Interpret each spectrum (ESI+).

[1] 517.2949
517.2952 4 C33H41O5+ (precursor)
393.1699 4
363.1599 3
327.1229 4 C19H19O5+
309.1122 100 C19H17O4+
271.1328 23 C17H19O3+
255.0651 6 C15H11O4+
249.0757 7 C13H13O5+
231.0652 16 C13H11O4+
217.0862 6 C13H13O3+
195.0287 4 C9H7O5+
105.0335 53 C7H5O+
95.0856 4 C7H11+
81.0700 4 C6H9+
69.0702 7 C5H9+
Annotation?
C33H41O5+; most likely C33H40O5 as [M+H]+. No structure assigned. Observed at 7.4 min.

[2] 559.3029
559.3029 36 C33H44NaO6+ (precursor)
491.2398 26 C28H36NaO6+
490.2334 5
435.1794 6
431.1829 9 C25H28NaO5+
421.1608 3
402.1804 26 C24H27NaO4+•
401.1725 17 C24H26NaO4+
387.1571 13 C23H24NaO4+
367.1153 100 C19H20NaO6+
349.1047 18 C19H18NaO5+
279.0632 6 C15H12NaO4+
277.0471 21 C15H10NaO4+
137.0234 7 C7H5O3+
111.0417 3
95.0857 6 C7H11+
81.0703 4
What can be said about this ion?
Tentative composition C33H44NaO6+. Another ion of the same compound would help confirm this. Observed at 7.4 min.

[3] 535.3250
535.3242 100 C28H48NaO8+ (precursor)
517.2944 5
473.3236 5 C27H46NaO5+
466.2679 4
411.1783 5
393.2242 14 C20H34NaO6+
381.1702 14
363.1589 9
351.1791 2
343.2262 2
331.2242 2 C19H32NaO3+
327.1204 3
321.1122 2
309.1121 11
293.1175 2
267.0650 7
255.0657 3
231.0652 4 C13H11O4+
219.1006 3 C13H15O3+
217.0858 2 C13H13O3+
195.0287 5 C9H7O5+
147.0439 13 C9H7O2+
137.1325 6 C10H17+
137.0235 5 C7H5O3+
135.1165 3
121.1016 2
109.1013 5 C8H13+
107.0853 2 C8H11+
105.0336 38 C7H5O+
95.0855 22 C7H11+
93.0700 2 C7H9+
81.0701 19 C6H9+
79.0544 2 C6H7+
69.0702 12 C5H9+
67.0545 3 C5H7+
57.0704 3 C4H9+
Which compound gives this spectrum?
Tentative composition C28H48NaO8+. Observed at 7.3 min.

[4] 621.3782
399.1804 15 C23H27O6+
381.1697 14 C23H25O5+
363.1578 3
327.1228 100 C19H19O5+
309.1124 14 C19H17O4+
255.0654 12 C15H11O4+
249.0757 4 C13H13O5+
231.0654 6 C13H11O4+
223.0965 3
195.0290 3
163.1479 5 C12H19+
149.1326 23 C11H17+
137.1327 5 C10H17+
135.1169 21
123.1169 21 C9H15+
121.1012 27
109.1012 18 C8H13+
107.0856 33 C8H11+
105.0335 21 C7H5O+
97.1014 4 C7H13+
95.0856 25 C7H11+
93.0700 28 C7H9+
83.0857 10 C6H11+
81.0701 18 C6H9+
79.0545 4 C6H7+
69.0703 28 C5H9+
67.0546 7 C5H7+
57.0704 4
55.0548 5 C4H7+
What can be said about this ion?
C38H53O7+; most likely C38H52O7 as [M+H]+. No structure assigned. Observed at 7.4 min.

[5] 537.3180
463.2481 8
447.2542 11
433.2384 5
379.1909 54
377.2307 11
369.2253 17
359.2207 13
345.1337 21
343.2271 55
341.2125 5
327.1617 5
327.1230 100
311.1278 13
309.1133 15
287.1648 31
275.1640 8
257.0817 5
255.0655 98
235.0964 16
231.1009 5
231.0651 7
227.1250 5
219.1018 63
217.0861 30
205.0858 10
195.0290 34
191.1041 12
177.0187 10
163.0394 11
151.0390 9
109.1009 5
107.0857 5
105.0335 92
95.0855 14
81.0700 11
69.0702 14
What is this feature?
Tentative composition C24H51NaO9P+. Another ion of the same compound would help confirm this. Observed at 7.4 min.

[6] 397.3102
397.3106 100 C27H41O2+ (precursor)
379.2989 25 C27H39O+
341.2110 23
273.1479 73
272.1367 24
217.0861 99
205.1588 24 C14H21O+
203.1791 19 C15H23+
201.1639 37 C15H21+
191.1430 92 C13H19O+
189.1638 48 C14H21+
187.1481 34 C14H19+
177.1274 28 C12H17O+
175.1481 29 C13H19+
173.1325 50 C13H17+
163.1482 30 C12H19+
163.1118 16 C11H15O+
161.1324 32 C12H17+
159.1169 77 C12H15+
149.1325 31 C11H17+
147.1169 48 C11H15+
145.1011 39 C11H13+
135.1168 37
135.0804 17 C9H11O+
133.1012 45
123.1168 23 C9H15+
121.1012 46
119.0856 44 C9H11+
109.1012 51 C8H13+
107.0855 43 C8H11+
105.0699 22 C8H9+
105.0335 18 C7H5O+
95.0856 78 C7H11+
93.0699 27 C7H9+
81.0701 37 C6H9+
69.0702 24 C5H9+
Which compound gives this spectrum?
The ion is C27H41O2+. Observed at 7.4 min.

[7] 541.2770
541.2795 100 C29H42NaO8+ (precursor)
481.3632 9
481.2594 11 C29H37O6+
472.2178 10
439.2459 44 C25H36NaO5+
421.2353 61 C25H34NaO4+
393.2402 58 C24H34NaO3+
355.2587 8
349.1043 28
333.1104 37
331.0948 28
315.1957 42 C20H27O3+
297.1852 61 C20H25O2+
269.1903 51 C19H25O+
225.0737 49 C9H14NaO5+
209.0788 39 C9H14NaO4+
199.1121 12 C14H15O+
181.1003 8 C14H13+
171.1162 8 C13H15+
169.1226 15 C10H17O2+
159.1162 8 C12H15+
151.1119 12 C10H15O+
145.1009 8 C11H13+
135.1165 11
133.1010 11
127.1119 19 C8H15O+
123.1171 19 C9H15+
121.1009 8
109.1012 30 C8H13+
107.0853 15 C8H11+
105.0697 8 C8H9+
95.0856 20 C7H11+
93.0697 10 C7H9+
81.0701 28 C6H9+
69.0701 9 C5H9+
67.0544 8 C5H7+
What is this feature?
Tentative composition C29H42NaO8+. Observed at 7.4 min.

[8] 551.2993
533.2911 10 C33H41O6+
483.2336 6
465.2253 6
435.2348 5
427.1749 14 C24H27O7+
323.2226 11 C19H31O4+
311.1269 4 C19H19O4+
295.1519 18
195.0285 3
147.0439 9 C9H7O2+
137.0234 7 C7H5O3+
107.0855 4
105.0699 3
105.0335 75 C7H5O+
95.0854 10 C7H11+
95.0492 5 C6H7O+
81.0700 5 C6H9+
69.0703 24 C5H9+
59.0496 100 C3H7O+
Annotation?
Tentative composition C33H43O7+. Another ion of the same compound would help confirm this. Observed at 7.4 min.

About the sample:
Source given for the study: environmental samples
Mass spectrometer: Q Exactive
Method: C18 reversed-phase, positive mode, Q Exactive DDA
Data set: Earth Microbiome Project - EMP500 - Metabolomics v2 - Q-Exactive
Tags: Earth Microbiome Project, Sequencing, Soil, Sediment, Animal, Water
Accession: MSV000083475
